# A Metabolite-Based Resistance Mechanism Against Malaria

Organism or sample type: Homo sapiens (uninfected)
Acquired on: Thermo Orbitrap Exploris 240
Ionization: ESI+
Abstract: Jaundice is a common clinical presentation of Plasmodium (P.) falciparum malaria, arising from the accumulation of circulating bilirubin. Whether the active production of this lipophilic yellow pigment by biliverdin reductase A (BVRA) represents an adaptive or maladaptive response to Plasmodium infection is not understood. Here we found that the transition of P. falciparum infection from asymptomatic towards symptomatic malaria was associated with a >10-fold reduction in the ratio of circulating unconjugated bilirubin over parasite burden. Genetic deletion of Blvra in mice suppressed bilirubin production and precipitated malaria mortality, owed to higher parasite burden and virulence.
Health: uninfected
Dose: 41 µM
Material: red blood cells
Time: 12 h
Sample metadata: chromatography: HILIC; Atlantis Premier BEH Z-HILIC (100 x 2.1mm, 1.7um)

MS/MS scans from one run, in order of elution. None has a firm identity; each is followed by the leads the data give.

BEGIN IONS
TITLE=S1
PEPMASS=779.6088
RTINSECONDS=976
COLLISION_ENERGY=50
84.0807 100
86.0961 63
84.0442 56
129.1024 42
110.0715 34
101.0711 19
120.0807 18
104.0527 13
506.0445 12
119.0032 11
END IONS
Low-mass fragments fit 129.1024 C6H13N2O+, 120.0807 C8H10N+, 110.0715 C5H8N3+, 101.0711 C4H9N2O+, 86.0961 C5H12N+, 84.0807 C5H10N+, 84.0442 C4H6NO+. The spectrum may be mixed.

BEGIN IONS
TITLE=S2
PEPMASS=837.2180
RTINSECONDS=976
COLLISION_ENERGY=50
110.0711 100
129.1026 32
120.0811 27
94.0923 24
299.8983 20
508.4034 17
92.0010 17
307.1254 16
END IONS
Low-mass fragments fit 129.1026 C6H13N2O+, 120.0811 C8H10N+, 110.0711 C5H8N3+. The spectrum may be mixed.

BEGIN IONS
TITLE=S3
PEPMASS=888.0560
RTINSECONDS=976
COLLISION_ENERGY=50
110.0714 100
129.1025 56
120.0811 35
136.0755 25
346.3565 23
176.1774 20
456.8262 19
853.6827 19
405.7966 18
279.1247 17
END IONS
Low-mass fragments fit 136.0755 C8H10NO+, 129.1025 C6H13N2O+, 120.0811 C8H10N+, 110.0714 C5H8N3+. The spectrum may be mixed.

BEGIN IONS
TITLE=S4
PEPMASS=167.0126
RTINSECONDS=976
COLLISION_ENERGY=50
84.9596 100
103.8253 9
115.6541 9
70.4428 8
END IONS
Likely calcium adduct ion: CaC5H7N2O2+. A better scan would help confirm this. Estimated probability 0.87.

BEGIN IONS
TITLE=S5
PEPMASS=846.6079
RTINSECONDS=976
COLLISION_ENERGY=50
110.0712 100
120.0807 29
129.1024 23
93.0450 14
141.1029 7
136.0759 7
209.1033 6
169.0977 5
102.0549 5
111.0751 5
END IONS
Low-mass fragments fit 136.0759 C8H10NO+, 129.1024 C6H13N2O+, 120.0807 C8H10N+, 110.0712 C5H8N3+, 93.0450 C5H5N2+. The spectrum may be mixed.

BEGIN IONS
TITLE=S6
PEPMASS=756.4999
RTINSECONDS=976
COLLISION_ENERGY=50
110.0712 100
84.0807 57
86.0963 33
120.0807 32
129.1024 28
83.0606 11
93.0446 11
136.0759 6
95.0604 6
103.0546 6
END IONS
Low-mass fragments fit 136.0759 C8H10NO+, 129.1024 C6H13N2O+, 120.0807 C8H10N+, 110.0712 C5H8N3+, 103.0546 C8H7+, 95.0604 C5H7N2+, 93.0446 C5H5N2+, 86.0963 C5H12N+, 84.0807 C5H10N+, 83.0606 C4H7N2+. The spectrum may be mixed.

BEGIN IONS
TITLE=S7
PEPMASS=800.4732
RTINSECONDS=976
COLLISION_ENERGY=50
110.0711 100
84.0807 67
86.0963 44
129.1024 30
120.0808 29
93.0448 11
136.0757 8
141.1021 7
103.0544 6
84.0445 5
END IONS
Low-mass fragments fit 141.1021 C7H13N2O+, 136.0757 C8H10NO+, 129.1024 C6H13N2O+, 120.0808 C8H10N+, 110.0711 C5H8N3+, 103.0544 C8H7+, 93.0448 C5H5N2+, 86.0963 C5H12N+, 84.0807 C5H10N+, 84.0445 C4H6NO+. The spectrum may be mixed.

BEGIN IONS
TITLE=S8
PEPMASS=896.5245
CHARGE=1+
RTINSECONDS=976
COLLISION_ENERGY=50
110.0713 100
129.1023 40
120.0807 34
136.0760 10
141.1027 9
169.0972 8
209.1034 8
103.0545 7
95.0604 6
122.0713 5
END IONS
Low-mass fragments fit 169.0972 C8H13N2O2+, 136.0760 C8H10NO+, 129.1023 C6H13N2O+, 120.0807 C8H10N+, 110.0713 C5H8N3+, 103.0545 C8H7+, 95.0604 C5H7N2+. The spectrum may be mixed.

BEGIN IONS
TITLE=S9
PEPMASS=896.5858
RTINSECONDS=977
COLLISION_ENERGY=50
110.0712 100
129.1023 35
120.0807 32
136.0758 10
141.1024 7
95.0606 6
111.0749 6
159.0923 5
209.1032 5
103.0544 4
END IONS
Low-mass fragments fit 141.1024 C7H13N2O+, 136.0758 C8H10NO+, 129.1023 C6H13N2O+, 120.0807 C8H10N+, 110.0712 C5H8N3+, 95.0606 C5H7N2+. The spectrum may be mixed.

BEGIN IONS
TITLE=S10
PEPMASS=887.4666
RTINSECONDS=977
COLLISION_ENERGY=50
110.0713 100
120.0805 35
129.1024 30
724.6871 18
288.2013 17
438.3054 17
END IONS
[M+H]+ of C47H58N12O6; probably Examorelin, Cc1[nH]c2ccccc2c1CC(NC(=O)C(N)Cc1cnc[nH]1)C(=O)NC(C)C(=O)NC(Cc1c[nH]c2ccccc12)C(=O)NC(Cc1ccccc1)C(=O)NC(CCCCN)C(N)=O or a near isomer. A better scan would help confirm this. Estimated probability 0.76. The spectrum may be mixed.
Peak assignments: m/z 438.3054 C20H38N8O3+•; m/z 129.1024 C6H13N2O+; m/z 120.0805 C8H10N+; m/z 110.0713 C5H8N3+
Candidates for C47H58N12O6 [M+H]+, with the chance of each: Examorelin, Cc1[nH]c2ccccc2c1CC(NC(=O)C(N)Cc1cnc[nH]1)C(=O)NC(C)C(=O)NC(Cc1c[nH]c2ccccc12)C(=O)NC(Cc1ccccc1)C(=O)NC(CCCCN)C(N)=O: 0.76; none of these: 0.24

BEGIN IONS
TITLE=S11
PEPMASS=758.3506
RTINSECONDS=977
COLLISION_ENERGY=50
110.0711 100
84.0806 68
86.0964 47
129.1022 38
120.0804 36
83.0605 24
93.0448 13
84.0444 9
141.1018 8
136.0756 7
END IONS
Low-mass fragments fit 141.1018 C7H13N2O+, 136.0756 C8H10NO+, 129.1022 C6H13N2O+, 120.0804 C8H10N+, 110.0711 C5H8N3+, 93.0448 C5H5N2+, 86.0964 C5H12N+, 84.0806 C5H10N+, 84.0444 C4H6NO+, 83.0605 C4H7N2+. The spectrum may be mixed.

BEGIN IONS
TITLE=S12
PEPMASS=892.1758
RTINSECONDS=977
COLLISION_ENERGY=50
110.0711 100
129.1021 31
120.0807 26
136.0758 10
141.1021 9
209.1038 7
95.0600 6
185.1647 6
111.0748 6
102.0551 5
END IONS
Low-mass fragments fit 141.1021 C7H13N2O+, 136.0758 C8H10NO+, 129.1021 C6H13N2O+, 120.0807 C8H10N+, 110.0711 C5H8N3+, 95.0600 C5H7N2+.

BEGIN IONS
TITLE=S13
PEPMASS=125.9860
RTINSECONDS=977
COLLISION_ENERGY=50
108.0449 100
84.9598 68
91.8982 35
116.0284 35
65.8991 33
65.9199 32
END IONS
Likely inorganic or metal-containing ion. Estimated probability 0.65.

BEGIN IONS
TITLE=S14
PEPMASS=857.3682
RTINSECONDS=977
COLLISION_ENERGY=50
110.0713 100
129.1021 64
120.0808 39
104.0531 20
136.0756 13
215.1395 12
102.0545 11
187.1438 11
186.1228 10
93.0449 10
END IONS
Low-mass fragments fit 136.0756 C8H10NO+, 129.1021 C6H13N2O+, 120.0808 C8H10N+, 110.0713 C5H8N3+, 102.0545 C4H8NO2+, 93.0449 C5H5N2+. The spectrum may be mixed.

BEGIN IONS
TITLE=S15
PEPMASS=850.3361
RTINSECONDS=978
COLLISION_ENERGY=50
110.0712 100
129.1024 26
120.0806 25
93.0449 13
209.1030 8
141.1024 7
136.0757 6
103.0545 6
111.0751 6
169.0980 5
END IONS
Low-mass fragments fit 141.1024 C7H13N2O+, 136.0757 C8H10NO+, 129.1024 C6H13N2O+, 120.0806 C8H10N+, 110.0712 C5H8N3+, 103.0545 C8H7+, 93.0449 C5H5N2+. The spectrum may be mixed.

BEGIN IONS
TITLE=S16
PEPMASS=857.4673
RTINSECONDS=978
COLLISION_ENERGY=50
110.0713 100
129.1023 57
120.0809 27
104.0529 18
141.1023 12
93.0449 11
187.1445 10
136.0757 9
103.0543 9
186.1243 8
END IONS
Low-mass fragments fit 141.1023 C7H13N2O+, 136.0757 C8H10NO+, 129.1023 C6H13N2O+, 120.0809 C8H10N+, 110.0713 C5H8N3+, 103.0543 C8H7+, 93.0449 C5H5N2+. The spectrum may be mixed.

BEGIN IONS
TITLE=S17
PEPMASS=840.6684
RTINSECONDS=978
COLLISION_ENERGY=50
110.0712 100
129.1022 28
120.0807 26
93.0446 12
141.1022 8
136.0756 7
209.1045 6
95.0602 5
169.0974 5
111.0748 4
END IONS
Low-mass fragments fit 169.0974 C8H13N2O2+, 141.1022 C7H13N2O+, 136.0756 C8H10NO+, 129.1022 C6H13N2O+, 120.0807 C8H10N+, 110.0712 C5H8N3+, 95.0602 C5H7N2+, 93.0446 C5H5N2+.

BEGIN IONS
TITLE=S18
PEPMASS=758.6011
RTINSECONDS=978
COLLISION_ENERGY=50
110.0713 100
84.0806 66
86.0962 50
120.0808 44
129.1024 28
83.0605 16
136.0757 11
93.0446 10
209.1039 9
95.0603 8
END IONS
Low-mass fragments fit 136.0757 C8H10NO+, 129.1024 C6H13N2O+, 120.0808 C8H10N+, 110.0713 C5H8N3+, 95.0603 C5H7N2+, 93.0446 C5H5N2+, 86.0962 C5H12N+, 84.0806 C5H10N+, 83.0605 C4H7N2+. The spectrum may be mixed.

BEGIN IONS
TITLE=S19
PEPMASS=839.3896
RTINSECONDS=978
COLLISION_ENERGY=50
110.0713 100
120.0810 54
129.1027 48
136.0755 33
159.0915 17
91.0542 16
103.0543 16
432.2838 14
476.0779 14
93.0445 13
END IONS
Low-mass fragments fit 159.0915 C10H11N2+, 136.0755 C8H10NO+, 120.0810 C8H10N+, 110.0713 C5H8N3+, 103.0543 C8H7+, 93.0445 C5H5N2+, 91.0542 C7H7+. The spectrum may be mixed.

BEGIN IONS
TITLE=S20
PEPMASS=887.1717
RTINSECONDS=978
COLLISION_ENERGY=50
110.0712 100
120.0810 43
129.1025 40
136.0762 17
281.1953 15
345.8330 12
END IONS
Low-mass fragments fit 129.1025 C6H13N2O+, 120.0810 C8H10N+, 110.0712 C5H8N3+.

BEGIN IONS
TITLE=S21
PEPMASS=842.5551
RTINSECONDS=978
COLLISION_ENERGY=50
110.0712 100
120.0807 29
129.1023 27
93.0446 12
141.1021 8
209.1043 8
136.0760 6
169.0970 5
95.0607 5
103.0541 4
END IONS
Low-mass fragments fit 141.1021 C7H13N2O+, 136.0760 C8H10NO+, 129.1023 C6H13N2O+, 120.0807 C8H10N+, 110.0712 C5H8N3+, 93.0446 C5H5N2+. The spectrum may be mixed.

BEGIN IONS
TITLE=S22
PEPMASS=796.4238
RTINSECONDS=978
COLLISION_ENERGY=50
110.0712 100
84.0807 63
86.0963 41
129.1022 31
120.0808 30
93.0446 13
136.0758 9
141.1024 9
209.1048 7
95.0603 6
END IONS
Low-mass fragments fit 141.1024 C7H13N2O+, 136.0758 C8H10NO+, 129.1022 C6H13N2O+, 120.0808 C8H10N+, 110.0712 C5H8N3+, 95.0603 C5H7N2+, 93.0446 C5H5N2+, 86.0963 C5H12N+, 84.0807 C5H10N+. The spectrum may be mixed.

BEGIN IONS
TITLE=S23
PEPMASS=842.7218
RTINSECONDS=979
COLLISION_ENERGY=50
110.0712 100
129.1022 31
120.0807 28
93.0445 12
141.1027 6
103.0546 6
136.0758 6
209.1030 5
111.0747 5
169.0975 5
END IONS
Low-mass fragments fit 136.0758 C8H10NO+, 129.1022 C6H13N2O+, 120.0807 C8H10N+, 110.0712 C5H8N3+, 103.0546 C8H7+, 93.0445 C5H5N2+. The spectrum may be mixed.

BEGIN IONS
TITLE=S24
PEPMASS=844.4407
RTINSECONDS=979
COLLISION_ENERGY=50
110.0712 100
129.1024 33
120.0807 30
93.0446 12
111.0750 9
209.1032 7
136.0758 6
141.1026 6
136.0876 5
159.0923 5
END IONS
Ion formula probably C37H58N13O10+. A better scan would help confirm this. Estimated probability 0.71. The spectrum may be mixed.
Peak assignments: m/z 209.1032 C9H13N4O2+; m/z 159.0923 C10H11N2+; m/z 141.1026 C7H13N2O+; m/z 136.0876 C7H10N3+; m/z 136.0758 C8H10NO+; m/z 129.1024 C6H13N2O+; m/z 120.0807 C8H10N+; m/z 110.0712 C5H8N3+; m/z 93.0446 C5H5N2+

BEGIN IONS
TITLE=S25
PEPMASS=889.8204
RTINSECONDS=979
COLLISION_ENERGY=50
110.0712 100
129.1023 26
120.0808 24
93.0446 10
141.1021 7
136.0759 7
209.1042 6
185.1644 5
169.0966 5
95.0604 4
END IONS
Low-mass fragments fit 141.1021 C7H13N2O+, 136.0759 C8H10NO+, 129.1023 C6H13N2O+, 120.0808 C8H10N+, 110.0712 C5H8N3+, 93.0446 C5H5N2+. The spectrum may be mixed.

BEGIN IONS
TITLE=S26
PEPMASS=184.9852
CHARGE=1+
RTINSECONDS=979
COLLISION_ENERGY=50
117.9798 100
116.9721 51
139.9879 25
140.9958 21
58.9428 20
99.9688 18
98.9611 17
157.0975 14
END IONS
Likely inorganic or metal-containing ion. Estimated probability 0.80.

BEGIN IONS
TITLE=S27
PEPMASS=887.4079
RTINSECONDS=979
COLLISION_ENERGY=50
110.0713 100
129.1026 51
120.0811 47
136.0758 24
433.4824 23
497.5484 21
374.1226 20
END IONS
Low-mass fragments fit 136.0758 C8H10NO+, 129.1026 C6H13N2O+, 120.0811 C8H10N+, 110.0713 C5H8N3+. The spectrum may be mixed.

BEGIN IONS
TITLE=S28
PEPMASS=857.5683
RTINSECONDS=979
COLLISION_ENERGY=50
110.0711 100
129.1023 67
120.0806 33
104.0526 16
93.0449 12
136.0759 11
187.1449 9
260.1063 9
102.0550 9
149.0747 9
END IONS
Low-mass fragments fit 136.0759 C8H10NO+, 129.1023 C6H13N2O+, 120.0806 C8H10N+, 110.0711 C5H8N3+, 102.0550 C4H8NO2+, 93.0449 C5H5N2+. The spectrum may be mixed.

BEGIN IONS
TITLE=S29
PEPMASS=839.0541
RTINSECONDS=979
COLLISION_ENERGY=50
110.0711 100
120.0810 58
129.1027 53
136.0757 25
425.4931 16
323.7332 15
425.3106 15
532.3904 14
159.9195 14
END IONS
Low-mass fragments fit 136.0757 C8H10NO+, 120.0810 C8H10N+, 110.0711 C5H8N3+. The spectrum may be mixed.

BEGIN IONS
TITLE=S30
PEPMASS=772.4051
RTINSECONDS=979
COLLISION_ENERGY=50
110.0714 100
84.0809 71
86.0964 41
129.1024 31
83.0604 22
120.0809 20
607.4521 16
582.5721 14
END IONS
Low-mass fragments fit 129.1024 C6H13N2O+, 120.0809 C8H10N+, 110.0714 C5H8N3+, 86.0964 C5H12N+, 84.0809 C5H10N+, 83.0604 C4H7N2+. The spectrum may be mixed.
